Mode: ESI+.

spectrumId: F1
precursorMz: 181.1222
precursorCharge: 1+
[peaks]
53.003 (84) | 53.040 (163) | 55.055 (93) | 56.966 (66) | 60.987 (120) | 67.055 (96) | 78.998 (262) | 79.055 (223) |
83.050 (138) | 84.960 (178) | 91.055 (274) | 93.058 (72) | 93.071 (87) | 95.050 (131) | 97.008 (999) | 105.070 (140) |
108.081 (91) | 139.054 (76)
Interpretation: Ion C11H17O2+, likely [M+H]+ of C11H16O2; structure open. Some main peaks are unassigned, so the spectrum may be mixed. RT = 317 s

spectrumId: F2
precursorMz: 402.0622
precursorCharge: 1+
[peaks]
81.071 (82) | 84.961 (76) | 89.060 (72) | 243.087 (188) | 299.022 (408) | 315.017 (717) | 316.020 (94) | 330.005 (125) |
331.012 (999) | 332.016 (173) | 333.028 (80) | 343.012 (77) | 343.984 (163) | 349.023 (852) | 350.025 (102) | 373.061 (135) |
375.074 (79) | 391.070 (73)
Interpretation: Fragments with one fitting formula: 89.060 C4H9O2+, 81.071 C6H9+. RT = 298 s

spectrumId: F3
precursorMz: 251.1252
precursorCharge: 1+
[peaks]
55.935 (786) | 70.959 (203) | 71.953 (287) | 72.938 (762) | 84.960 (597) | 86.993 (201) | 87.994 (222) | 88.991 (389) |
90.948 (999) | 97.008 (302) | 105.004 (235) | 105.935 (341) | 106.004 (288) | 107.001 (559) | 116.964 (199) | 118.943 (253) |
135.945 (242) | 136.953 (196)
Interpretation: Not annotated. RT = 303 s

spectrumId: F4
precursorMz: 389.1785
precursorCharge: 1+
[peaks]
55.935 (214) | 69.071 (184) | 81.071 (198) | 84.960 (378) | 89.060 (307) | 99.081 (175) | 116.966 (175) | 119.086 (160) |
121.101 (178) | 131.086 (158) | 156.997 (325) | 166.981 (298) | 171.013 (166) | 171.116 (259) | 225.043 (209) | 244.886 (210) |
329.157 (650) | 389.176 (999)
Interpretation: Fragments with one fitting formula: 99.081 C6H11O+, 89.060 C4H9O2+, 81.071 C6H9+, 69.071 C5H9+. Possible markers: 89.060 (polyethylene glycol unit). RT = 290 s

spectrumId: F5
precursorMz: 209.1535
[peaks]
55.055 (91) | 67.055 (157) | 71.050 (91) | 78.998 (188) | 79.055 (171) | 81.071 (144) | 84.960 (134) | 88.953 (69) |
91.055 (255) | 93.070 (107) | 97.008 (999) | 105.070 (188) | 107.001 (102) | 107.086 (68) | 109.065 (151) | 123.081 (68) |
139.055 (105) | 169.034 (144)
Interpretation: Ion C13H21O2+, likely [M+H]+ of C13H20O2; structure open. Some main peaks are unassigned, so the spectrum may be mixed. RT = 320 s

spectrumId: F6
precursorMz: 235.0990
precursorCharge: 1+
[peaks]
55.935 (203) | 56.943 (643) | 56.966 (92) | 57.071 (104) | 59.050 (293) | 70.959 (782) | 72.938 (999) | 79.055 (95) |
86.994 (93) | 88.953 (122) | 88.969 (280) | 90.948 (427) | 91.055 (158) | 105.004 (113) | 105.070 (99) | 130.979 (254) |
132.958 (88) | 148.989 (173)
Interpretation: Likely iron adduct ion: FeC9H23O3+. RT = 291 s

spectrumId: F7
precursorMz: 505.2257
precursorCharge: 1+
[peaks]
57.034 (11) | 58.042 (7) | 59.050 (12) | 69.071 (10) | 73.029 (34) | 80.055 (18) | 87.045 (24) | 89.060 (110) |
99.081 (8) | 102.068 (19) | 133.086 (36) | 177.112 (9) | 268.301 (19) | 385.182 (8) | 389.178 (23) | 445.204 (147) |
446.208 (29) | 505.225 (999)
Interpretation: Fragments with one fitting formula: 99.081 C6H11O+, 89.060 C4H9O2+, 87.045 C4H7O2+, 73.029 C3H5O2+, 69.071 C5H9+, 59.050 C3H7O+. Possible markers: 89.060 (polyethylene glycol unit). RT = 307 s

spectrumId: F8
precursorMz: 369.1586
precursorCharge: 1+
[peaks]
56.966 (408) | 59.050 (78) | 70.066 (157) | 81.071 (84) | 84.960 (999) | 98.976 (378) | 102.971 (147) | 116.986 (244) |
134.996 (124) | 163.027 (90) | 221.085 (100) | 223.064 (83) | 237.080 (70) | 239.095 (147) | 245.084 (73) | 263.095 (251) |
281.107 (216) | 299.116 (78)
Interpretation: Fragments with one fitting formula: 81.071 C6H9+, 70.066 C4H8N+. Possible markers: 70.066 (proline immonium). RT = 289 s

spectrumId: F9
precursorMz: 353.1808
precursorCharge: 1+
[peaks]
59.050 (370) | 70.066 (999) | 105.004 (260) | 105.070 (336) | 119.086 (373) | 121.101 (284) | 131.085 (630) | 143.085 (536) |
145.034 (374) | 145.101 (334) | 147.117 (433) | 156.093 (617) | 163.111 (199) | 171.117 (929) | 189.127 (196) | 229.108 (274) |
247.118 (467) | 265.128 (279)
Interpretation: Fragments with one fitting formula: 121.101 C9H13+, 105.070 C8H9+, 70.066 C4H8N+. Possible markers: 70.066 (proline immonium). RT = 292 s

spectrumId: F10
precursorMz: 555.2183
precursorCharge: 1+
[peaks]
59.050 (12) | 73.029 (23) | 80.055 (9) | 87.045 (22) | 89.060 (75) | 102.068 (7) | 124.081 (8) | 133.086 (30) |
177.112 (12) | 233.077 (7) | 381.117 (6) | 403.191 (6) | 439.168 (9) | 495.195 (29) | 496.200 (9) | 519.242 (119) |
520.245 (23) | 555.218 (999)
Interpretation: Fragments with one fitting formula: 89.060 C4H9O2+, 87.045 C4H7O2+, 73.029 C3H5O2+. Possible markers: 89.060 (polyethylene glycol unit). RT = 319 s

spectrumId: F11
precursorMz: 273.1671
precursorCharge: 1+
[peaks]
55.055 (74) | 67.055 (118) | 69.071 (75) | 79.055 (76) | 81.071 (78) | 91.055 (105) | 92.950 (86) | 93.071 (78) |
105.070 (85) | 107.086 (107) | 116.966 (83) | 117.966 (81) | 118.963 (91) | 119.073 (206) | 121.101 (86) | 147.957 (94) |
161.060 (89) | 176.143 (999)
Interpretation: Fragments with one fitting formula: 107.086 C8H11+, 105.070 C8H9+, 93.071 C7H9+, 91.055 C7H7+, 81.071 C6H9+, 79.055 C6H7+, 69.071 C5H9+. RT = 315 s

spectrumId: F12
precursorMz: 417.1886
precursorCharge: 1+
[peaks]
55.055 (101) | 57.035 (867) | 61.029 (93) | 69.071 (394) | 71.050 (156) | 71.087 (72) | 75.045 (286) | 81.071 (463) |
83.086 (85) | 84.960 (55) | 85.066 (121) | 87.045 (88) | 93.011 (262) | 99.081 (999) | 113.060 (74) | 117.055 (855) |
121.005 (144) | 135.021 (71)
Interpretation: Fragments with one fitting formula: 117.055 C5H9O3+, 113.060 C6H9O2+, 99.081 C6H11O+, 87.045 C4H7O2+, 85.066 C5H9O+, 83.086 C6H11+, 81.071 C6H9+, 75.045 C3H7O2+, 71.050 C4H7O+, 69.071 C5H9+. RT = 310 s

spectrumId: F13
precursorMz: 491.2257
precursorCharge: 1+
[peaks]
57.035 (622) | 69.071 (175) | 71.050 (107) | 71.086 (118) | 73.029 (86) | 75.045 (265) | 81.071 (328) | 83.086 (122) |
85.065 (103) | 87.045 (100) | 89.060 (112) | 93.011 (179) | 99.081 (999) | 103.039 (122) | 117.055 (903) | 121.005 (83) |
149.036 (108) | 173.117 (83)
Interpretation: Fragments with one fitting formula: 117.055 C5H9O3+, 103.039 C4H7O3+, 99.081 C6H11O+, 89.060 C4H9O2+, 87.045 C4H7O2+, 85.065 C5H9O+, 83.086 C6H11+, 81.071 C6H9+, 75.045 C3H7O2+, 73.029 C3H5O2+, 71.086 C5H11+, 71.050 C4H7O+, 69.071 C5H9+. RT = 308 s

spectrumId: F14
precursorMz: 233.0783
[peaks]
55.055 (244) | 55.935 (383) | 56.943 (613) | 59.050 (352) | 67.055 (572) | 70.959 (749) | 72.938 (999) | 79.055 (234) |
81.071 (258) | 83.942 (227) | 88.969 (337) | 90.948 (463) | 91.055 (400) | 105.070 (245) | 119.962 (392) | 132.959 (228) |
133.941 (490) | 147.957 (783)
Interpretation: Ion C11H14NaO4+, likely [M+Na]+ of C11H14O4; structure open. Some main peaks are unassigned, so the spectrum may be mixed. RT = 290 s

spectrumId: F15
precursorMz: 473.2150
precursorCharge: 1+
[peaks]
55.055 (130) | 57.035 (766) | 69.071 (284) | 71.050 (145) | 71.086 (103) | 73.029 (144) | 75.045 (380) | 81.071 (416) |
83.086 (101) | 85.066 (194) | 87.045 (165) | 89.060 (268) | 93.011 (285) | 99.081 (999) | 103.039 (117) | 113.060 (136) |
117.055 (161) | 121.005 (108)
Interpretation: Fragments with one fitting formula: 117.055 C5H9O3+, 113.060 C6H9O2+, 103.039 C4H7O3+, 99.081 C6H11O+, 89.060 C4H9O2+, 87.045 C4H7O2+, 85.066 C5H9O+, 83.086 C6H11+, 81.071 C6H9+, 75.045 C3H7O2+, 73.029 C3H5O2+, 71.086 C5H11+, 71.050 C4H7O+, 69.071 C5H9+. Possible markers: 89.060 (polyethylene glycol unit). RT = 305 s

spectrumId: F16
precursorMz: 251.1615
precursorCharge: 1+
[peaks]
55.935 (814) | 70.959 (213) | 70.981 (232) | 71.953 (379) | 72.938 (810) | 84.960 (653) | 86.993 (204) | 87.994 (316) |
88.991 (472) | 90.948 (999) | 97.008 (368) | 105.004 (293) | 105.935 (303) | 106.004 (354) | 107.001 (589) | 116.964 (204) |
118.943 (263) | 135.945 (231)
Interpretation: Unknown. RT = 322 s

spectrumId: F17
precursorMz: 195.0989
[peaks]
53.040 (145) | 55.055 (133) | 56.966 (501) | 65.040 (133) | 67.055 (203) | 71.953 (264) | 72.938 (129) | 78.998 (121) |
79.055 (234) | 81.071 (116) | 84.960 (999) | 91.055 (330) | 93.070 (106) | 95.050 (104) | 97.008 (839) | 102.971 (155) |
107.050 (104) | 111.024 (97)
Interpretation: Ion C9H16NaO3+, likely [M+Na]+ of C9H16O3; structure open. Some main peaks are unassigned, so the spectrum may be mixed. RT = 299 s

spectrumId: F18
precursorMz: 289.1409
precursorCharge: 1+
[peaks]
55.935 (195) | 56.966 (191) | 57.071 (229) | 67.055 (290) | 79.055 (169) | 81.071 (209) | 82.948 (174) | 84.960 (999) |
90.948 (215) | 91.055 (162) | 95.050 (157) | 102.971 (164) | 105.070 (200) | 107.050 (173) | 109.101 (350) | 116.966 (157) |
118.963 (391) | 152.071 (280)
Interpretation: Fragments with one fitting formula: 109.101 C8H13+, 107.050 C7H7O+, 105.070 C8H9+, 95.050 C6H7O+, 91.055 C7H7+, 81.071 C6H9+, 79.055 C6H7+. Possible markers: 91.055 (benzyl or tropylium). RT = 298 s

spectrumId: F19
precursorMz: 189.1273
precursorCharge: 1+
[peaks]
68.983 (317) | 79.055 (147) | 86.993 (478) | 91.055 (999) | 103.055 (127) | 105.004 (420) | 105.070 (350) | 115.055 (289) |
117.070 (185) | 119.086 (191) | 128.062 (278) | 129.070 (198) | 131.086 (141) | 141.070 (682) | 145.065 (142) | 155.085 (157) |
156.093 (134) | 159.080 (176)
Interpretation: Tentative composition C13H17O+. RT = 289 s.
Peaks: 156.093 = C12H12+• | 145.065 = C10H9O+ | 131.086 = C10H11+ | 129.070 = C10H9+ | 128.062 = C10H8+• | 119.086 = C9H11+ | 117.070 = C9H9+ | 115.055 = C9H7+ | 105.070 = C8H9+ | 103.055 = C8H7+ | 91.055 = C7H7+ | 79.055 = C6H7+

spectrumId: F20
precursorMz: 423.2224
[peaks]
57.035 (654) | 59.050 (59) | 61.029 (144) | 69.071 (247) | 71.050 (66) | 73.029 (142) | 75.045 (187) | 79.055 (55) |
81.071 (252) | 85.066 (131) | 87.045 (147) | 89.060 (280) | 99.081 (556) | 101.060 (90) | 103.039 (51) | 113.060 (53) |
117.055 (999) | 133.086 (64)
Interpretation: Tentative composition C19H35O10+. RT = 289 s.
Peaks: 133.086 = C6H13O3+ | 117.055 = C5H9O3+ | 113.060 = C6H9O2+ | 103.039 = C4H7O3+ | 101.060 = C5H9O2+ | 99.081 = C6H11O+ | 89.060 = C4H9O2+ | 87.045 = C4H7O2+ | 85.066 = C5H9O+ | 81.071 = C6H9+ | 79.055 = C6H7+ | 75.045 = C3H7O2+ | 73.029 = C3H5O2+ | 71.050 = C4H7O+ | 69.071 = C5H9+ | 61.029 = C2H5O2+ | 59.050 = C3H7O+ | 57.035 = C3H5O+

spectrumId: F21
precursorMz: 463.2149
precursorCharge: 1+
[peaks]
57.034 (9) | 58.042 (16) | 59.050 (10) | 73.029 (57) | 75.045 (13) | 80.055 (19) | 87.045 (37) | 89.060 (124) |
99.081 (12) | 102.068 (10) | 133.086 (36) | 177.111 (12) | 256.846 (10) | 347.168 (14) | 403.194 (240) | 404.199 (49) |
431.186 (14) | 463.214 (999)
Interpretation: Fragments with one fitting formula: 99.081 C6H11O+, 89.060 C4H9O2+, 87.045 C4H7O2+, 75.045 C3H7O2+, 73.029 C3H5O2+. Possible markers: 89.060 (polyethylene glycol unit). RT = 292 s

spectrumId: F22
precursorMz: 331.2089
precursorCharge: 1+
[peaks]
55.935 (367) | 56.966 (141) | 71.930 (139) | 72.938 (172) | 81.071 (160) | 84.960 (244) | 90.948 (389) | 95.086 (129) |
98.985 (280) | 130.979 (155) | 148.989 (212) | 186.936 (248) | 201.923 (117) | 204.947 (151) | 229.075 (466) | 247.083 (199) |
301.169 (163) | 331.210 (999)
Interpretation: Tentative composition C15H32NaO6+. This ion alone may not settle the call. Some main peaks are unassigned, so the spectrum may be mixed. RT = 302 s

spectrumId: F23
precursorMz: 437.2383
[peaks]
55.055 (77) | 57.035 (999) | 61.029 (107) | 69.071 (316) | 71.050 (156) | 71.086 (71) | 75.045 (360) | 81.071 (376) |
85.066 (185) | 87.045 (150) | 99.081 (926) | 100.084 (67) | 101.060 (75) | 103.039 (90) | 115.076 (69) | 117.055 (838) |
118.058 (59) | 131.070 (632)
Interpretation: Tentative composition C20H37O10+. RT = 313 s.
Ranked candidates for C20H36O10 [M+H]+: 0.19 C1COCC(COCC2CO2)OCCOCCOCC(COCC2CO2)OCCO1 | 0.81 none of these
Peaks: 131.070 = C6H11O3+ | 117.055 = C5H9O3+ | 115.076 = C6H11O2+ | 103.039 = C4H7O3+ | 101.060 = C5H9O2+ | 99.081 = C6H11O+ | 87.045 = C4H7O2+ | 85.066 = C5H9O+ | 81.071 = C6H9+ | 75.045 = C3H7O2+ | 71.086 = C5H11+ | 71.050 = C4H7O+ | 69.071 = C5H9+ | 61.029 = C2H5O2+ | 57.035 = C3H5O+ | 55.055 = C4H7+

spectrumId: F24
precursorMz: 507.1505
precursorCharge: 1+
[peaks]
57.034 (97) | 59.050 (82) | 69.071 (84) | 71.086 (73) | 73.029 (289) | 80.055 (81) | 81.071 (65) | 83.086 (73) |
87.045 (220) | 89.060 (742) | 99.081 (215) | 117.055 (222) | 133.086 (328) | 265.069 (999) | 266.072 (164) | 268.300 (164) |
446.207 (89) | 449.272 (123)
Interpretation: Fragments with one fitting formula: 99.081 C6H11O+, 89.060 C4H9O2+, 87.045 C4H7O2+, 83.086 C6H11+, 81.071 C6H9+, 73.029 C3H5O2+, 71.086 C5H11+, 69.071 C5H9+. Possible markers: 89.060 (polyethylene glycol unit). RT = 301 s

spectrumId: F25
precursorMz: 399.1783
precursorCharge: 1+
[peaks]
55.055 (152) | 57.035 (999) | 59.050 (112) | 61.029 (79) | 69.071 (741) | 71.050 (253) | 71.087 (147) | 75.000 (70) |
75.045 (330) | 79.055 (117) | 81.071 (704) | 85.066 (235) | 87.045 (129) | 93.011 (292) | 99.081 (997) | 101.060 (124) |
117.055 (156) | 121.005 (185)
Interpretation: Fragments with one fitting formula: 117.055 C5H9O3+, 101.060 C5H9O2+, 99.081 C6H11O+, 87.045 C4H7O2+, 85.066 C5H9O+, 81.071 C6H9+, 79.055 C6H7+, 75.045 C3H7O2+, 71.050 C4H7O+, 69.071 C5H9+. RT = 306 s

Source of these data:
Sample origin: Desmonostoc muscorum
MS platform: Q Exactive Focus
Preparation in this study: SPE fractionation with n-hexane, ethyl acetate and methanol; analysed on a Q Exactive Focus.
This injection: material: cyanobacterial biomass extract; method: Q Exactive Focus; strain: LEGE 12446
Study: Desmonostoc muscorum LEGE 12446
